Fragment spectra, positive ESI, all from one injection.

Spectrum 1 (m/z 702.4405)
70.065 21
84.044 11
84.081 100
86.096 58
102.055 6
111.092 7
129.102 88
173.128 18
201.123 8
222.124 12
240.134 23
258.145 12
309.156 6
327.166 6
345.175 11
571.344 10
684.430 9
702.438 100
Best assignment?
Tentative composition C32H60N7O10+. (p = 0.59). RT = 4.1 min.
Possible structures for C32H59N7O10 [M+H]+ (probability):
  10% CC(C)CC(NC(=O)C(CCCCN)NC(=O)C(CC(C)C)NC(=O)C(NC(=O)C(CC(C)C)NC(=O)C(N)CC(=O)O)C(C)O)C(=O)O
  3% CCC(C)C(NC(=O)C(NC(=O)C(NC(=O)C(N)CCCCN)C(C)O)C(C)C)C(=O)NC(C(=O)NC(CCC(=O)O)C(=O)O)C(C)CC
  87% something else
Annotated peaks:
  70.065 C4H8N+
  84.044 C4H6NO+
  84.081 C5H10N+
  86.096 C5H12N+
  102.055 C4H8NO2+
  111.092 C6H11N2+
  129.102 C6H13N2O+
  173.128 C8H17N2O2+
  201.123 C9H17N2O3+
  222.124 C11H16N3O2+
  240.134 C11H18N3O3+
  258.145 C11H20N3O4+
  309.156 C14H21N4O4+
  345.175 C13H29O10+
  571.344 C26H47N6O8+
  684.430 C32H58N7O9+ (loss of H2O)
  702.438 C32H60N7O10+ (precursor)

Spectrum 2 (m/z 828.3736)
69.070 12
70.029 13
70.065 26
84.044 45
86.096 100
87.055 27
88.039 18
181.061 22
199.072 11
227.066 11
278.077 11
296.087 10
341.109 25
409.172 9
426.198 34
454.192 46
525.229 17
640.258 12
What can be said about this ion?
Low-mass fragments fit 88.039 C3H6NO2+, 87.055 C3H7N2O+, 86.096 C5H12N+, 84.044 C4H6NO+, 70.065 C4H8N+, 70.029 C3H4NO+, 69.070 C5H9+. Often a marker: 86.096 (leucine or isoleucine immonium), 84.044 (glutamate or glutamine fragment), 70.065 (proline immonium); isomers are possible. RT = 4.1 min

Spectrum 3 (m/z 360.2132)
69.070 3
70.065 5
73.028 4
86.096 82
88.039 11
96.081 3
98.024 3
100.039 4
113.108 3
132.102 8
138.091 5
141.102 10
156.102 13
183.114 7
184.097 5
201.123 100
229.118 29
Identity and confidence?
Tentatively Asp-Leu-Ile, CCC(C)C(NC(=O)C(CC(C)C)NC(=O)C(N)CC(=O)O)C(=O)O or a related isomer (C16H29N3O6, [M+H]+). Class: Polypeptides. (p = 0.51). RT = 4.1 min.
Possible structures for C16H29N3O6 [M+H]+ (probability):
  11% Asp-Ile-Ile, CCC(C)C(NC(=O)C(NC(=O)C(N)CC(=O)O)C(C)CC)C(=O)O
  8% Asp-Leu-Ile, CCC(C)C(NC(=O)C(CC(C)C)NC(=O)C(N)CC(=O)O)C(=O)O
  7% Asp-Leu-Leu, CC(C)CC(NC(=O)C(CC(C)C)NC(=O)C(N)CC(=O)O)C(=O)O
  7% Asp-Ile-Leu, CCC(C)C(NC(=O)C(N)CC(=O)O)C(=O)NC(CC(C)C)C(=O)O
  67% something else
Annotated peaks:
  70.065 C4H8N+
  73.028 C3H5O2+
  86.096 C5H12N+
  88.039 C3H6NO2+
  132.102 C6H14NO2+
  138.091 C8H12NO+
  141.102 C7H13N2O+
  156.102 C8H14NO2+
  183.114 C9H15N2O2+
  184.097 C9H14NO3+
  201.123 C9H17N2O3+
  229.118 C10H17N2O4+

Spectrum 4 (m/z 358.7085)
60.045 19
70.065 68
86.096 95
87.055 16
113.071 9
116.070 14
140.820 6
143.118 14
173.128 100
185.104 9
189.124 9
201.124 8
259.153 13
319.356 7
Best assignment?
Low-mass fragments fit 143.118 C7H15N2O+, 116.070 C5H10NO2+, 113.071 C5H9N2O+, 87.055 C3H7N2O+, 86.096 C5H12N+, 70.065 C4H8N+, 60.045 C2H6NO+. Often a marker: 86.096 (leucine or isoleucine immonium), 70.065 (proline immonium); isomers are possible. RT = 4.1 min

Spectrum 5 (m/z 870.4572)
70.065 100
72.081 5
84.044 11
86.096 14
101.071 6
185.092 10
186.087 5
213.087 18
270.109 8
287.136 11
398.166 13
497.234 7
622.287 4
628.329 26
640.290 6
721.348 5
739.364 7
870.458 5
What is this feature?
Ion C38H64N9O14+, likely [M+H]+ of C38H63N9O14; structure open. (p = 0.72). RT = 4.2 min.
Annotated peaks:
  70.065 C4H8N+
  72.081 C4H10N+
  84.044 C4H6NO+
  86.096 C5H12N+
  101.071 C4H9N2O+
  185.092 C8H13N2O3+
  186.087 C7H12N3O3+
  213.087 C9H13N2O4+
  270.109 C11H16N3O5+
  640.290 C22H42N9O13+
  870.458 C38H64N9O14+ (precursor)

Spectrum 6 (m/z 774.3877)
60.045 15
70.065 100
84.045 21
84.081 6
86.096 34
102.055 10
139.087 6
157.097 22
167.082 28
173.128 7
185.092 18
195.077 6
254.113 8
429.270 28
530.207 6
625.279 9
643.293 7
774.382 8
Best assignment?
Low-mass fragments fit 173.128 C8H17N2O2+, 167.082 C8H11N2O2+, 157.097 C7H13N2O2+, 139.087 C7H11N2O+, 102.055 C4H8NO2+, 86.096 C5H12N+, 84.081 C5H10N+, 84.045 C4H6NO+, 70.065 C4H8N+, 60.045 C2H6NO+. Often a marker: 86.096 (leucine or isoleucine immonium), 84.045 (glutamate or glutamine fragment), 70.065 (proline immonium); isomers are possible. RT = 4.2 min

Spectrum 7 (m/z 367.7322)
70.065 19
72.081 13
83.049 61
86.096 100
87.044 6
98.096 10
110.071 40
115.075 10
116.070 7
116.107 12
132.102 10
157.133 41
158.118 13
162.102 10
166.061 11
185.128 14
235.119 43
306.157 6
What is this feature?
Low-mass fragments fit 162.102 C9H12N3+, 158.118 C8H16NO2+, 157.133 C8H17N2O+, 132.102 C6H14NO2+, 116.107 C6H14NO+, 116.070 C5H10NO2+, 115.075 C6H11O2+, 110.071 C5H8N3+, 98.096 C6H12N+, 87.044 C4H7O2+, 86.096 C5H12N+, 83.049 C5H7O+, 72.081 C4H10N+, 70.065 C4H8N+. Often a marker: 110.071 (histidine immonium), 86.096 (leucine or isoleucine immonium), 70.065 (proline immonium); isomers are possible. RT = 4.2 min

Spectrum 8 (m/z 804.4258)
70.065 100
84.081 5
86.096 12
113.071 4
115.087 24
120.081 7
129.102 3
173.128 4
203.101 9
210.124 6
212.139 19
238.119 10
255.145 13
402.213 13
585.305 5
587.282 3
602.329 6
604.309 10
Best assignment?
Ion C37H58N9O11+, likely [M+H]+ of C37H57N9O11; structure open. Class: Carboxylic acids and derivatives. (p = 0.82). RT = 4.2 min.
Annotated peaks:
  70.065 C4H8N+
  84.081 C5H10N+
  86.096 C5H12N+
  113.071 C5H9N2O+
  115.087 C5H11N2O+
  120.081 C8H10N+
  173.128 C8H17N2O2+
  210.124 C10H16N3O2+
  212.139 C10H18N3O2+
  238.119 C11H16N3O3+
  604.309 C28H42N7O8+

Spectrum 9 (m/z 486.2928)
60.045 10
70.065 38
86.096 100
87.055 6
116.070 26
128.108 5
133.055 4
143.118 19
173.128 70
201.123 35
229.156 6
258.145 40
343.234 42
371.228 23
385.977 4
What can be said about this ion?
Tentative composition C22H40N5O7+. Another ion of the same compound would help confirm this. (p = 0.67). RT = 4.2 min.
Annotated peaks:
  60.045 C2H6NO+
  70.065 C4H8N+
  86.096 C5H12N+
  87.055 C3H7N2O+
  116.070 C5H10NO2+
  128.108 C7H14NO+
  143.118 C7H15N2O+
  173.128 C8H17N2O2+
  201.123 C9H17N2O3+
  258.145 C11H20N3O4+
  343.234 C16H31N4O4+
  371.228 C17H31N4O5+

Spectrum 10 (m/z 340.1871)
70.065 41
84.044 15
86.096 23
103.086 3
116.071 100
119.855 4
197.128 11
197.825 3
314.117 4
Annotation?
Tentatively CCC(C)C(NC(=O)C1CCC(=O)N1)C(=O)N1CCCC1C(=O)O or a related isomer (C16H25N3O5, [M+H]+). (p = 0.60). RT = 4.2 min.
Possible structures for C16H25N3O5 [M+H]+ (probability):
  60% CCC(C)C(NC(=O)C1CCC(=O)N1)C(=O)N1CCCC1C(=O)O
  11% CC(C)CC(NC(=O)C1CCC(=O)N1)C(=O)N1CCCC1C(=O)O
  29% something else
Annotated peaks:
  70.065 C4H8N+
  84.044 C4H6NO+
  86.096 C5H12N+
  116.071 C5H10NO2+
  197.128 C10H17N2O2+

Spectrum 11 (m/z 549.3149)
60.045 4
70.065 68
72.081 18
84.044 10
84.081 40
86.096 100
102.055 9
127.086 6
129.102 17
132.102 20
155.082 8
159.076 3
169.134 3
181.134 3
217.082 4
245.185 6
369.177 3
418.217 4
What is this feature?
Low-mass fragments fit 155.082 C7H11N2O2+, 132.102 C6H14NO2+, 129.102 C6H13N2O+, 102.055 C4H8NO2+, 86.096 C5H12N+, 84.081 C5H10N+, 84.044 C4H6NO+, 72.081 C4H10N+, 70.065 C4H8N+. Often a marker: 86.096 (leucine or isoleucine immonium), 84.081 (lysine or pipecolate immonium), 70.065 (proline immonium); isomers are possible. RT = 4.2 min

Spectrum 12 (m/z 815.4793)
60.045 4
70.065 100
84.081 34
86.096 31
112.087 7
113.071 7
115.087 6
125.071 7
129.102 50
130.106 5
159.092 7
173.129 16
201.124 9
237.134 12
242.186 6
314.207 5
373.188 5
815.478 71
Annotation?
Low-mass fragments fit 173.129 C8H17N2O2+, 159.092 C10H11N2+, 129.102 C6H13N2O+, 125.071 C6H9N2O+, 115.087 C5H11N2O+, 113.071 C5H9N2O+, 112.087 C5H10N3+, 86.096 C5H12N+, 84.081 C5H10N+, 70.065 C4H8N+. Often a marker: 86.096 (leucine or isoleucine immonium), 84.081 (lysine or pipecolate immonium), 70.065 (proline immonium); isomers are possible. RT = 4.2 min

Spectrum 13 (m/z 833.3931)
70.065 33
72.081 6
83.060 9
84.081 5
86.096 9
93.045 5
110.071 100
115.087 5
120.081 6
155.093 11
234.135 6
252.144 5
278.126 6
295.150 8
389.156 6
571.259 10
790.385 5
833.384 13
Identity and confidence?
Ion C40H53N10O10+, likely [M+H]+ of C40H52N10O10; structure open. (p = 0.88). RT = 4.2 min.
Possible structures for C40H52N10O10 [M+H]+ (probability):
  20% NC(=O)NCCCC(NC(=O)C(N)Cc1cnc[nH]1)C(=O)NC(CCC(=O)O)C(=O)NC(Cc1ccccc1)C(=O)N1CCCC1C(=O)NC(Cc1ccccc1)C(=O)O (in silico)
  80% something else
Annotated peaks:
  70.065 C4H8N+
  72.081 C4H10N+
  83.060 C4H7N2+
  84.081 C5H10N+
  86.096 C5H12N+
  93.045 C5H5N2+
  110.071 C5H8N3+
  115.087 C5H11N2O+
  120.081 C8H10N+
  155.093 C6H11N4O+
  234.135 C11H16N5O+
  252.144 C10H22NO6+
  278.126 C12H16N5O3+
  790.385 C39H52N9O9+ (loss of HNCO)

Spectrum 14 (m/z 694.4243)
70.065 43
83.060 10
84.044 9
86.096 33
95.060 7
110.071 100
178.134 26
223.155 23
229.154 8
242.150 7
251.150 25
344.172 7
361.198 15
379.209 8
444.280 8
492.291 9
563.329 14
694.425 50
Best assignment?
Ion C32H56N9O8+, likely [M+H]+ of C32H55N9O8; structure open. (p = 0.90). RT = 4.2 min.
Annotated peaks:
  70.065 C4H8N+
  83.060 C4H7N2+
  84.044 C4H6NO+
  86.096 C5H12N+
  95.060 C5H7N2+
  110.071 C5H8N3+
  178.134 C10H16N3+
  223.155 C11H19N4O+
  229.154 C11H21N2O3+
  242.150 C11H20N3O3+
  379.209 C17H27N6O4+
  492.291 C23H38N7O5+
  563.329 C26H43N8O6+
  694.425 C32H56N9O8+ (precursor)

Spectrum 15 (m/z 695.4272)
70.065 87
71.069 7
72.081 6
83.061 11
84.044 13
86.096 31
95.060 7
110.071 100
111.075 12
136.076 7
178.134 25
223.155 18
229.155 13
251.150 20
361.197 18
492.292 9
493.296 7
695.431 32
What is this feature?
Ion C32H56N9O8+, likely [M+H]+ of C32H55N9O8; structure open. The selected precursor is its M+1 isotope peak. (p = 0.80). RT = 4.2 min

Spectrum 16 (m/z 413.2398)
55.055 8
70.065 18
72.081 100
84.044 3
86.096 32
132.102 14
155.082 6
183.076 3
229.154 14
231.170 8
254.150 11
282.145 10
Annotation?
Ion C19H33N4O6+, likely [M+H]+ of C19H32N4O6; structure open. (p = 0.82). RT = 4.3 min.
Annotated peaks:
  55.055 C4H7+
  70.065 C4H8N+
  72.081 C4H10N+
  86.096 C5H12N+
  132.102 C6H14NO2+
  155.082 C7H11N2O2+
  229.154 C11H21N2O3+
  231.170 C11H23N2O3+
  254.150 C12H20N3O3+
  282.145 C13H20N3O4+

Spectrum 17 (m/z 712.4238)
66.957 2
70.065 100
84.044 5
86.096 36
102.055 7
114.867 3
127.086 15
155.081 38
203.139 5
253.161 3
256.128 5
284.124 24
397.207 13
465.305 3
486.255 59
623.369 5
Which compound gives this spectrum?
Tentative composition C33H58N7O10+. (p = 0.50). RT = 4.3 min.
Annotated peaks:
  70.065 C4H8N+
  84.044 C4H6NO+
  86.096 C5H12N+
  102.055 C4H8NO2+
  127.086 C6H11N2O+
  155.081 C7H11N2O2+
  203.139 C9H19N2O3+
  284.124 C12H18N3O5+
  486.255 C21H36N5O8+

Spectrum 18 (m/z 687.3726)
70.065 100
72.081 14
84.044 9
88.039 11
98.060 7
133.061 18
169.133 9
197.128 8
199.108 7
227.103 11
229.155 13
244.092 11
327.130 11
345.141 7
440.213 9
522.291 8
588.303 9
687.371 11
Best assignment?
Ion C30H52N7O11+, likely [M+H]+ of C30H51N7O11; structure open. The selected precursor is its M+1 isotope peak. (p = 0.82). RT = 4.3 min

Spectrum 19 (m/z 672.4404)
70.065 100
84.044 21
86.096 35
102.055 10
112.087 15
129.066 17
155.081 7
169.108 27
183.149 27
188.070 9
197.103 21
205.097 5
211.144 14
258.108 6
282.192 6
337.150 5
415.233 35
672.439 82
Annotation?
Tentative composition C30H58N9O8+. (p = 0.66). RT = 4.3 min.
Annotated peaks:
  70.065 C4H8N+
  84.044 C4H6NO+
  86.096 C5H12N+
  102.055 C4H8NO2+
  112.087 C5H10N3+
  129.066 C5H9N2O2+
  155.081 C7H11N2O2+
  169.108 C7H13N4O+
  183.149 C10H19N2O+
  188.070 C11H10NO2+
  197.103 C8H13N4O2+
  205.097 C11H13N2O2+
  211.144 C11H19N2O2+
  258.108 C10H16N3O5+
  337.150 C15H21N4O5+
  415.233 C21H35O8+
  672.439 C30H58N9O8+ (precursor)

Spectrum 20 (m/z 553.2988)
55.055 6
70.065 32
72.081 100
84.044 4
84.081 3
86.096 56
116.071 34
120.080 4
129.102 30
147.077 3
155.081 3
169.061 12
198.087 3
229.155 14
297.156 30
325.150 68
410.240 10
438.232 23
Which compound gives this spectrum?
Ion C25H41N6O8+, likely [M+H]+ of C25H40N6O8; structure open. (p = 0.86). RT = 4.3 min.
Possible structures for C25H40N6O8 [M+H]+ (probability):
  7% CC(C)CC(NC(=O)C(NC(=O)CNC(=O)CNC(=O)C1CCC(=O)N1)C(C)C)C(=O)N1CCCC1C(=O)O (in silico)
  5% CCC(C)C(NC(=O)C(NC(=O)CNC(=O)CNC(=O)C1CCC(=O)N1)C(C)C)C(=O)N1CCCC1C(=O)O (in silico)
  88% something else
Annotated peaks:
  55.055 C4H7+
  70.065 C4H8N+
  72.081 C4H10N+
  84.044 C4H6NO+
  86.096 C5H12N+
  116.071 C5H10NO2+
  120.080 C8H10N+
  129.102 C6H13N2O+
  169.061 C7H9N2O3+
  229.155 C11H21N2O3+
  325.150 C14H21N4O5+
  410.240 C19H32N5O5+

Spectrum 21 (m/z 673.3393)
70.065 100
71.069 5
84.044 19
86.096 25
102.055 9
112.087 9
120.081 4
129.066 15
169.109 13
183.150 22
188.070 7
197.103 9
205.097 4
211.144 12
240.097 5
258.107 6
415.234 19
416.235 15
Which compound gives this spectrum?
Ion C32H46N7O9+, likely [M+H]+ of C32H45N7O9; structure open. The selected precursor is its M+1 isotope peak. (p = 0.84). RT = 4.3 min

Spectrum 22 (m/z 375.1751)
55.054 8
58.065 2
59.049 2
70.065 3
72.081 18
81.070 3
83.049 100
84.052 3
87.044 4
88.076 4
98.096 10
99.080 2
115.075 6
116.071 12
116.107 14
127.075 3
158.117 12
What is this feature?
Tentatively O=C1CCC(C(=O)NC(Cc2ccccc2)C(=O)N2CCCC2C(=O)O)N1 or a related isomer (C19H23N3O5, [M+H]+). The selected precursor is its M+1 isotope peak. (p = 0.53). RT = 4.3 min

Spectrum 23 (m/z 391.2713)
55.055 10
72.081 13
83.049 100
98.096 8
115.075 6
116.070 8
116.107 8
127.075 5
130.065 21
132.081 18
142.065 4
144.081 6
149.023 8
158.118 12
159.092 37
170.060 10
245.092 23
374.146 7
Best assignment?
Low-mass fragments fit 159.092 C10H11N2+, 158.118 C8H16NO2+, 144.081 C10H10N+, 132.081 C9H10N+, 130.065 C9H8N+, 116.107 C6H14NO+, 116.070 C5H10NO2+, 115.075 C6H11O2+, 98.096 C6H12N+, 83.049 C5H7O+, 72.081 C4H10N+, 55.055 C4H7+. Often a marker: 159.092 (tryptophan immonium), 130.065 (indole methylene); isomers are possible. Tentative formulas, best first: C21H35N4O3+ (89% of fragment height). RT = 4.3 min

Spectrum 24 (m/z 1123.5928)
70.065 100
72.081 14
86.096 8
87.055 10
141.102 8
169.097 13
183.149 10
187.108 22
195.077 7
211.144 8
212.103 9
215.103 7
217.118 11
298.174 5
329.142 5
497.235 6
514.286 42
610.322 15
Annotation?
Low-mass fragments fit 141.102 C7H13N2O+, 87.055 C3H7N2O+, 86.096 C5H12N+, 72.081 C4H10N+, 70.065 C4H8N+. Often a marker: 70.065 (proline immonium); isomers are possible. RT = 4.4 min

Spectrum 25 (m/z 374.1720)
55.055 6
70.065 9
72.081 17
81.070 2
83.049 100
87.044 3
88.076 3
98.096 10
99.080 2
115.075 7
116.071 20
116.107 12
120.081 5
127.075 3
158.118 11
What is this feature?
Tentatively O=C1CCC(C(=O)NC(Cc2ccccc2)C(=O)N2CCCC2C(=O)O)N1 or a related isomer (C19H23N3O5, [M+H]+). A better scan would help confirm this. (p = 0.52). RT = 4.4 min.
Possible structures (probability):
  52% O=C1CCC(C(=O)NC(Cc2ccccc2)C(=O)N2CCCC2C(=O)O)N1 as [M+H]+
  6% Glu-Phe-Pro, NC(CCC(=O)O)C(=O)NC(Cc1ccccc1)C(=O)N1CCCC1C(=O)O as [M+H-H2O]+
  42% something else
Annotated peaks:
  55.055 C4H7+
  70.065 C4H8N+
  72.081 C4H10N+
  83.049 C5H7O+
  98.096 C6H12N+
  115.075 C6H11O2+
  116.071 C5H10NO2+
  116.107 C6H14NO+
  120.081 C8H10N+
  158.118 C8H16NO2+

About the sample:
Organism: Homo sapiens
Acquired on: Q Exactive
Treatment: after Trikafta
Clinical group: cystic fibrosis
Data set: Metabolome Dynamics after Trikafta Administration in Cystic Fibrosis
Tags: Cystic fibrosis, TRIKAFTA
MassIVE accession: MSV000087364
